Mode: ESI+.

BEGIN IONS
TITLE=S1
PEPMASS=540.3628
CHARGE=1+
540.3646 36 precursor
522.3569 3
231.8647 2
184.0731 57 C5H15NO4P+
124.9999 23 C2H6O4P+
104.1069 100 C5H14NO+
98.9843 3
91.0688 4
86.0963 45 C5H12N+
71.0731 5
60.0809 15 C3H10N+
58.0652 2
54.9150 2
END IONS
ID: C26H55NO8P+; most likely C26H54NO8P as [M+H]+. No structure assigned. Observed at 7.8 min.

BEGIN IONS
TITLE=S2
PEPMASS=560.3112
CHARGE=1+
560.3117 21 precursor
501.2398 29
464.4943 4
233.1794 3
217.0295 4
184.0729 5
157.1438 4
104.1069 100 C5H14NO+
94.9000 4
86.0963 26 C5H12N+
71.0731 4
64.9528 3
END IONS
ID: Likely the lipid LPC 18:1 (C26H52NO7P, [M+K]+). Observed at 7.8 min.

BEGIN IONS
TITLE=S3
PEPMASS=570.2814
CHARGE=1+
385.2727 63
131.0854 21 C10H11+
119.0854 17 C9H11+
117.0699 17 C9H9+
106.0498 41 C3H8NO3+
105.0697 29 C8H9+
98.9841 54 H4O4P+
95.0854 17 C7H11+
93.0698 27 C7H9+
88.0392 100 C3H6NO2+
81.0698 26 C6H9+
79.0541 43 C6H7+
67.0543 45 C5H7+
60.0445 19 C2H6NO+
END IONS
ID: Likely the lipid LPS 22:6 (C28H44NO9P, [M+H]+). Observed at 7.8 min.

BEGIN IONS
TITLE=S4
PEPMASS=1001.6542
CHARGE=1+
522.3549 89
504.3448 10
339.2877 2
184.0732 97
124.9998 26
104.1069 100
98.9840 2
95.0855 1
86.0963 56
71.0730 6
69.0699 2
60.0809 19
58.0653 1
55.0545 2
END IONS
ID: Low-mass fragments fit 104.1069 C5H14NO+, 86.0963 C5H12N+, 60.0809 C3H10N+. Often a marker: 104.1069 (choline); isomers are possible. Observed at 7.8 min.

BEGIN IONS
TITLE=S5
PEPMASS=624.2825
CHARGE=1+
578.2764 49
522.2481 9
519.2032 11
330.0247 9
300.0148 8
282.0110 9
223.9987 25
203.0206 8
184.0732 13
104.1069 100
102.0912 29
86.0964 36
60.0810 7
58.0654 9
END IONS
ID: Losses from the precursor: CH2O2 to 578.2764. Low-mass fragments fit 104.1069 C5H14NO+, 102.0912 C5H12NO+, 86.0964 C5H12N+, 60.0810 C3H10N+, 58.0654 C3H8N+. Often a marker: 104.1069 (choline); isomers are possible. Observed at 7.8 min.

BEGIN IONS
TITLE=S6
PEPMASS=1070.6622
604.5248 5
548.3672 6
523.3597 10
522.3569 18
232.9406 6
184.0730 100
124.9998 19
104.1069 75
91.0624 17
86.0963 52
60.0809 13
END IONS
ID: Low-mass fragments fit 104.1069 C5H14NO+, 86.0963 C5H12N+, 60.0809 C3H10N+. Often a marker: 104.1069 (choline); isomers are possible. Observed at 7.8 min.

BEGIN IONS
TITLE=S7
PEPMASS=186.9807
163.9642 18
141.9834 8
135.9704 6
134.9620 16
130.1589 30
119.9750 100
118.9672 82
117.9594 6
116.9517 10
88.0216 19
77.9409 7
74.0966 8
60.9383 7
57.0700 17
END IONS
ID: Likely inorganic or metal-containing ion. Observed at 7.9 min.

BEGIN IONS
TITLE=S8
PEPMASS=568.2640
568.2624 56 precursor
481.2321 71
463.2202 22 C23H37NaO6P+ (loss of C3H7NO3)
207.9982 53 C3H8NNaO6P+
184.0730 100
124.9996 17
120.9661 25
104.1069 66 C5H14NO+
91.0540 22 C7H7+
86.0963 61 C5H12N+
81.0699 11 C6H9+
79.0541 17 C6H7+
67.0542 17 C5H7+
60.0809 15 C3H10N+
END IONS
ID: Ion formula probably C26H44NNaO9P+. Observed at 7.9 min.

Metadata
Sample origin: Mus musculus
Mass spectrometer: Q Exactive
Extract: 70% methanol
Genotype: Baat knockout
Material: liver
Dataset: BAAT knockout mouse metabolome
MassIVE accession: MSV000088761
